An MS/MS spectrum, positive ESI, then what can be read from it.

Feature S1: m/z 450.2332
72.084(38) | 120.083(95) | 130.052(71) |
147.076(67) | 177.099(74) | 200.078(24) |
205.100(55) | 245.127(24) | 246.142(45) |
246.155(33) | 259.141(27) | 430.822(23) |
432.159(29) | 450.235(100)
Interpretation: Ion C19H33N5NaO6+, likely [M+Na]+ of C19H33N5O6; structure open. Another ion of the same compound would help confirm this. Confidence 0.85. RT = 278 s.
Peaks: 130.052 C8H6N2+•; 205.100 C16H13+; 246.142 C8H21N3NaO4+; 450.235 C19H33N5NaO6+ precursor

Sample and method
Source given for the study: vinegar
MS platform: Agilent 5977B,  TripleTOF5600
Sample: material: commercial vinegar
Project: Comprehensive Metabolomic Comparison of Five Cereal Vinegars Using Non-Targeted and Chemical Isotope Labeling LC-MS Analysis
